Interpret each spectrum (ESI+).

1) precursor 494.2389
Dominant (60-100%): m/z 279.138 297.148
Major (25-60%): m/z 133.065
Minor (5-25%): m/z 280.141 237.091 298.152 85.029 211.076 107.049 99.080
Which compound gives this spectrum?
Fragment formulas: 297.148 C19H21O3+, 237.091 C16H13O2+, 133.065 C9H9O+, 85.029 C4H5O2+. C25H36NO9+; most likely C25H32O9 as [M+NH4]+. No structure assigned. It comes off at 2.2 min.

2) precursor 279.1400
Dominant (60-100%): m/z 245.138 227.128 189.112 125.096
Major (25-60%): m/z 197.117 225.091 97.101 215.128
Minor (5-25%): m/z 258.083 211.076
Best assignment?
Main product ions: 225.091 C15H13O2+, 125.096 C8H13O+. Tentative composition C19H19O2+. Much of the strong signal is not assigned to this ion. It comes off at 2.2 min.

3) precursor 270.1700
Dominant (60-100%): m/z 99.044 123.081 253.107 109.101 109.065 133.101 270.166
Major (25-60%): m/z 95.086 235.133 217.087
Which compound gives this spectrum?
Tentative composition C14H24NO4+. This ion alone may not settle the call. It comes off at 2.2 min.

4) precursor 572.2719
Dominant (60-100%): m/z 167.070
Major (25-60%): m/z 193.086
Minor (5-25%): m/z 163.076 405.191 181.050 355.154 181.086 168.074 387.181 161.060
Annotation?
Fragment formulas: 405.191 C22H29O7+, 193.086 C11H13O3+, 167.070 C9H11O3+, 163.076 C10H11O2+. [M+NH4]+ of C27H38O12; a weak lead is Ssioriside, COc1cc(CC(CO)C(COC2OCC(O)C(O)C2O)Cc2cc(OC)c(O)c(OC)c2)cc(OC)c1O or something close to it. Class: Lignan glycosides. It comes off at 2.2 min.
Possible structures for C27H38O12 [M+NH4]+ (probability): Ssioriside, COc1cc(CC(CO)C(COC2OCC(O)C(O)C2O)Cc2cc(OC)c(O)c(OC)c2)cc(OC)c1O: 69% | other: 31%

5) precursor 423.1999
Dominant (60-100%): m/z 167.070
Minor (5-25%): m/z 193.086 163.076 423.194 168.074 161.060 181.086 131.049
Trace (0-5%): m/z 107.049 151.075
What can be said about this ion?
Peaks explained: 193.086 C11H13O3+, 167.070 C9H11O3+, 163.076 C10H11O2+. Tentatively 5,5'-Dimethoxysecoisolariciresinol, COc1cc(CC(CO)C(CO)Cc2cc(OC)c(O)c(OC)c2)cc(OC)c1O (C22H30O8, [M+H]+). Class: Dibenzylbutane lignans. It comes off at 2.2 min.
Possible structures for C22H30O8 [M+H]+ (probability): 5,5'-Dimethoxysecoisolariciresinol, COc1cc(CC(CO)C(CO)Cc2cc(OC)c(O)c(OC)c2)cc(OC)c1O: 56% | COc1cc(CC(O)C(O)CC(O)CCc2cc(OC)c(O)c(OC)c2)ccc1O: 4% | other: 40%

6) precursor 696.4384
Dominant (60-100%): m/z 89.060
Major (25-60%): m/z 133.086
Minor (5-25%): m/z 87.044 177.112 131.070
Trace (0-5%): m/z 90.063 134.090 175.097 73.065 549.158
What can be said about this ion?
[M+NH4]+ of C30H62O16, probably HO-PEG15-OH, OCCOCCOCCOCCOCCOCCOCCOCCOCCOCCOCCOCCOCCOCCOCCO. Class: Organooxygen compounds. It comes off at 2.2 min.
Possible structures for C30H62O16 [M+NH4]+ (probability): HO-PEG15-OH, OCCOCCOCCOCCOCCOCCOCCOCCOCCOCCOCCOCCOCCOCCOCCO: 89% | other: 11%

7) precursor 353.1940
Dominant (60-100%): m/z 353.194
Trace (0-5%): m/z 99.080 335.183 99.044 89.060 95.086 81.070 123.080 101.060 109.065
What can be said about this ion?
C17H30NaO6+; most likely C17H30O6 as [M+Na]+. No structure assigned. A better scan would help confirm this. It comes off at 2.2 min.

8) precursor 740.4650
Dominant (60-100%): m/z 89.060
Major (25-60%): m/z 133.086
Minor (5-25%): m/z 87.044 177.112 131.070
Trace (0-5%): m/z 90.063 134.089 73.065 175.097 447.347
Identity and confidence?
Main product ions: 177.112 C8H17O4+, 133.086 C6H13O3+, 89.060 C4H9O2+, 87.044 C4H7O2+. [M+NH4]+ of C32H66O17, probably HO-PEG16-OH, OCCOCCOCCOCCOCCOCCOCCOCCOCCOCCOCCOCCOCCOCCOCCOCCO. Class: Organooxygen compounds. It comes off at 2.3 min.
Possible structures for C32H66O17 [M+NH4]+ (probability): HO-PEG16-OH, OCCOCCOCCOCCOCCOCCOCCOCCOCCOCCOCCOCCOCCOCCOCCOCCO: 84% | other: 16%

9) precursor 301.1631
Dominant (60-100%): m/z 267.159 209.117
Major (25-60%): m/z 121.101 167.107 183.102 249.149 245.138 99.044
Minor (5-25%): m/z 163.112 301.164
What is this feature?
Ion formula C15H25O6+; adduct and structure open. It comes off at 2.3 min.

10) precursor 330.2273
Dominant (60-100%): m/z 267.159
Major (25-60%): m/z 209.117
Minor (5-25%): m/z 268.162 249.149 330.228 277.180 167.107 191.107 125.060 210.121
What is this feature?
C17H32NO5+; most likely C17H28O5 as [M+NH4]+. No structure assigned. It comes off at 2.3 min.
Possible structures for C17H28O5 [M+NH4]+ (probability): Arteether, CCOC1OC2OC3(C)CCC4C(C)CCC(C1C)C24OO3: 22% | other: 78%

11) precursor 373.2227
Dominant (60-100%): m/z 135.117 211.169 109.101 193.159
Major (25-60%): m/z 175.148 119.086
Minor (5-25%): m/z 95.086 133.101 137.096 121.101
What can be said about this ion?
C19H33O7+; most likely C19H32O7 as [M+H]+. No structure assigned. Class: Fatty Acyls. It comes off at 2.3 min.
Possible structures for C19H32O7 [M+H]+ (probability): CC1=CC(=O)CC(C)(C)C1CCC(C)OC1OC(CO)C(O)C(O)C1O: 12% | other: 88%

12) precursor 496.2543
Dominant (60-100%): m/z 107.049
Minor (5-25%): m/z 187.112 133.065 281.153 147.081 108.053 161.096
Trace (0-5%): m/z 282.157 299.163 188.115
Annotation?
[M+NH4]+ of C25H34O9; a weak lead is OCC1OC(OC(CCc2ccc(O)cc2)CC(O)CCc2ccc(O)cc2)C(O)C(O)C1O or something close to it. It comes off at 2.3 min.
Possible structures for C25H34O9 [M+NH4]+ (probability): OCC1OC(OC(CCc2ccc(O)cc2)CC(O)CCc2ccc(O)cc2)C(O)C(O)C1O: 52% | OCC1OC(OC(CCc2ccc(O)cc2)C(O)CCCc2ccc(O)cc2)C(O)C(O)C1O: 6% | other: 42%

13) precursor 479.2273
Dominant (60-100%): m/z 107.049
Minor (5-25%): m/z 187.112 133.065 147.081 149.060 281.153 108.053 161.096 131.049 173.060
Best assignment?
[M+H]+ of C25H34O9; a weak lead is OCC1OC(OC(CCc2ccc(O)cc2)CC(O)CCc2ccc(O)cc2)C(O)C(O)C1O or something close to it. It comes off at 2.3 min.
Possible structures for C25H34O9 [M+H]+ (probability): OCC1OC(OC(CCc2ccc(O)cc2)CC(O)CCc2ccc(O)cc2)C(O)C(O)C1O: 24% | other: 76%

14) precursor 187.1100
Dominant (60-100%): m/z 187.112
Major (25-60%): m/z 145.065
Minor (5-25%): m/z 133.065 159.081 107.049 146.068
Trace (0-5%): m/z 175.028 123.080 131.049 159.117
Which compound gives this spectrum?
Assigned ions: 145.065 C10H9O+, 133.065 C9H9O+. C13H15O+; most likely C13H14O as [M+H]+. No structure assigned. It comes off at 2.3 min.

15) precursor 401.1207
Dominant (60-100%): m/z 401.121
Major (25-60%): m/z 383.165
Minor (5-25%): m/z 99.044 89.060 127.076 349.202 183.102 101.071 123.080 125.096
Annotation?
C19H22NaO8+; most likely C19H22O8 as [M+Na]+. No structure assigned. A better scan would help confirm this. It comes off at 2.3 min.

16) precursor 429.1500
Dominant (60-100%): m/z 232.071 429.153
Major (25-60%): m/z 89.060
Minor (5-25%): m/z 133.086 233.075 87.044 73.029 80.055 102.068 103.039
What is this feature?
C21H26NaO8+; most likely C21H26O8 as [M+Na]+. No structure assigned. It comes off at 2.3 min.
Possible structures for C21H26O8 [M+Na]+ (probability): COc1cc(C(O)C(CO)Oc2c(OC)cc(C=CCO)cc2OC)ccc1O: 47% | other: 53%

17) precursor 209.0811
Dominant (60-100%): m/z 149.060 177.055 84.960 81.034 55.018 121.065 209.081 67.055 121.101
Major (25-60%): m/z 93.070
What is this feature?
Assigned ions: 177.055 C10H9O3+, 149.060 C9H9O2+. Ion formula C11H13O4+; adduct and structure open. It comes off at 2.4 min.
Possible structures (probability): Genipin, COC(=O)C1=COC(O)C2C(CO)=CCC12 as [M+H-H2O]+: 27% | Sinapaldehyde, COc1cc(C=CC=O)cc(OC)c1O as [M+H]+: 13% | COC(=O)C1=COCC2C(C=O)=CCC12 as [M+H]+: 4% | COC(=O)C1=CC2CC1C=C2C(=O)OC as [M+H]+: 3% | COC(=O)C1=COC2OCC3=CCC1C32 as [M+H]+: 3% | other: 50%

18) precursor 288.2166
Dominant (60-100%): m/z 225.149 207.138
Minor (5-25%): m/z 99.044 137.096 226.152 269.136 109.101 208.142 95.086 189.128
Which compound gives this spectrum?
Peaks explained: 225.149 C13H21O3+, 207.138 C13H19O2+, 137.096 C9H13O+, 99.044 C5H7O2+. C15H30NO4+; most likely C15H26O4 as [M+NH4]+. No structure assigned. It comes off at 2.4 min.

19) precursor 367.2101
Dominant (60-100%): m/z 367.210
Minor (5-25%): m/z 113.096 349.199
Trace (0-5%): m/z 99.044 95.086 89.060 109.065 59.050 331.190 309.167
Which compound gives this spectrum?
C18H32NaO6+; most likely C18H32O6 as [M+Na]+. No structure assigned. This ion alone may not settle the call. It comes off at 2.4 min.

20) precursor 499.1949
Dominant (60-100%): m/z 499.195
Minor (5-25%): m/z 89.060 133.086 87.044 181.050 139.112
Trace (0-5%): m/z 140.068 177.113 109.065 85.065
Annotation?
C25H32NaO9+; most likely C25H32O9 as [M+Na]+. No structure assigned. This ion alone may not settle the call. It comes off at 2.4 min.

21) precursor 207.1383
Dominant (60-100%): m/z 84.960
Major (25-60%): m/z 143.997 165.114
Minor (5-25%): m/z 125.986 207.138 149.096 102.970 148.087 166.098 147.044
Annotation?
C13H19O2+; most likely C13H18O2 as [M+H]+. No structure assigned. Much of the strong signal is not assigned to this ion. It comes off at 2.4 min.

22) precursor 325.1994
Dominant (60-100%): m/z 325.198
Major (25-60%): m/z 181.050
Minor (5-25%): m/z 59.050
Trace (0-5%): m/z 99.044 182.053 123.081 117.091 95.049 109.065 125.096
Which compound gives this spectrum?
Tentative composition C18H29O5+. A better scan would help confirm this. It comes off at 2.4 min.

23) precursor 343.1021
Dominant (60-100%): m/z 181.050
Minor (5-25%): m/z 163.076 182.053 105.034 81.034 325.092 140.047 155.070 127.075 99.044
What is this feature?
Main product ions: 181.050 C9H9O4+, 163.076 C10H11O2+, 105.034 C7H5O+. [M+H-H2O]+ of C15H20O10; a weak lead is COc1cc(C(=O)OCC2OC(O)C(O)C(O)C2O)cc(OC)c1O or something close to it. Class: Tannins. It comes off at 2.4 min.
Possible structures (probability): COc1cc(C(=O)OCC2OC(O)C(O)C(O)C2O)cc(OC)c1O as [M+H-H2O]+: 53% | Benzoic acid + 1O, 2MeO, O-Hex, COc1cc(C(=O)OC2OC(CO)C(O)C(O)C2O)cc(OC)c1O as [M+H-H2O]+: 9% | COc1cc2cc(OC)c1OC1OC(COC2=O)C(O)C(O)C1O as [M+H]+: 3% | other: 35%

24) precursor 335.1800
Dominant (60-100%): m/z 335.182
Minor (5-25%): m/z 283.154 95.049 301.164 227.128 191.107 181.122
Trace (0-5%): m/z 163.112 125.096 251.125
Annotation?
Tentative composition C17H28NaO5+. A better scan would help confirm this. It comes off at 2.4 min.

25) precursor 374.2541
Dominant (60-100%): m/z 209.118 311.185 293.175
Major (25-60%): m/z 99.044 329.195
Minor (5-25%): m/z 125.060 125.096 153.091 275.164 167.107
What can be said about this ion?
C19H36NO6+; most likely C19H32O6 as [M+NH4]+. No structure assigned. It comes off at 2.4 min.

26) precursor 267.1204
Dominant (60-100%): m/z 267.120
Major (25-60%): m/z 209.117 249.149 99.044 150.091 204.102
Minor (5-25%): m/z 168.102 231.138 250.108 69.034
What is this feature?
Peaks explained: 209.117 C12H17O3+, 99.044 C5H7O2+. C12H20NaO5+; most likely C12H20O5 as [M+Na]+. No structure assigned. It comes off at 2.4 min.

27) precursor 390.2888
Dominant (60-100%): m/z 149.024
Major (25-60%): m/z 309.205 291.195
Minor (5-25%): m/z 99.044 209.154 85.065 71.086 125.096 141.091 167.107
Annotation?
Small ions: 71.086 C5H11+. It comes off at 2.4 min.

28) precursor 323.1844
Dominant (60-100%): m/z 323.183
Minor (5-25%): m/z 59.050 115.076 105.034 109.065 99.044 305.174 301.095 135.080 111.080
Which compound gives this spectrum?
Ion formula C18H27O5+; adduct and structure open. A better scan would help confirm this. It comes off at 2.4 min.

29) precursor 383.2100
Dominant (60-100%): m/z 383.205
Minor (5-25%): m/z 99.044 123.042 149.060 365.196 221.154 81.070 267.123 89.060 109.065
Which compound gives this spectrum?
Ranked ion formulas (unconfirmed): C21H27N4O3+, score 0.10. Small ions: 89.060 C4H9O2+, 81.070 C6H9+. Commonly read as 89.060 (polyethylene glycol unit), though other structures fit. It comes off at 2.4 min.

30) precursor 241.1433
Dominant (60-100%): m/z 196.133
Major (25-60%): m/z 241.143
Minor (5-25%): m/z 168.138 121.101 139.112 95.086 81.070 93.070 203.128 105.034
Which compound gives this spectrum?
Tentative composition C13H21O4+. Much of the strong signal is not assigned to this ion. It comes off at 2.5 min.

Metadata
Sample origin: Homo sapiens
Acquired on: Q Exactive
Time: day 3
Material: oral cavity swab
Method: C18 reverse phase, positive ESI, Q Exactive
Extract: ethanol-water (9:1)
